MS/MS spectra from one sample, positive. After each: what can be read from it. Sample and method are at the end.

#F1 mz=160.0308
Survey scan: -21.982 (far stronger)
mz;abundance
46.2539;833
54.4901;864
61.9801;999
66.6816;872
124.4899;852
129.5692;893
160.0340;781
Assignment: Ion formula probably C5H4N4NaO+. The selected precursor is its M+1 isotope peak. Eluted at 153 s. Energy setting: 50.

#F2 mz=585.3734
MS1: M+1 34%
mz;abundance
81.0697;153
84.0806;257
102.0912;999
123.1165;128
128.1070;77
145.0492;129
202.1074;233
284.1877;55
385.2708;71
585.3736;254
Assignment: Ion formula probably C30H53N2O9+. Eluted at 150 s. Energy setting: 50.
Peaks: 81.0697 = C6H9+; 84.0806 = C5H10N+; 102.0912 = C5H12NO+; 123.1165 = C9H15+; 128.1070 = C7H14NO+; 145.0492 = C6H9O4+; 202.1074 = C9H16NO4+; 585.3736 = C30H53N2O9+ precursor
Ranked candidates for C30H52N2O9 [M+H]+: CC1(C)CC(OC(=O)CCC(=O)OC2CC(C)(C)N(CCOC(=O)CCC(=O)O)C(C)(C)C2)CC(C)(C)N1CCO (in silico): 0.10; other: 0.90

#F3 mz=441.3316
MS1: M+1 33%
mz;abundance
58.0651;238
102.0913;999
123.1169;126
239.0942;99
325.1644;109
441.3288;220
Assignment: Likely formula C24H44N2O5 ([M+H]+, ion C24H45N2O5+). This scan alone may not settle the call. Eluted at 149 s. Energy setting: 50.
Peaks: 58.0651 = C3H8N+; 102.0913 = C5H12NO+; 123.1169 = C9H15+; 441.3288 = C24H45N2O5+ precursor
Ranked candidates for C24H44N2O5 [M+H]+: CC1(C)CC(OC(=O)CCC(=O)OC2CC(C)(C)N(CCO)C(C)(C)C2)CC(C)(C)N1 (in silico): 0.13; other: 0.87

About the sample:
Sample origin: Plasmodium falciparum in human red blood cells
Mass spectrometer: Thermo Orbitrap Exploris 240
Sample metadata: treatment: vehicle (DMSO); strain: PfD7-GFP; material: red blood cells; health: infected; time: 8 h; chromatography: HILIC; Atlantis Premier BEH Z-HILIC (100 x 2.1mm, 1.7um)
Data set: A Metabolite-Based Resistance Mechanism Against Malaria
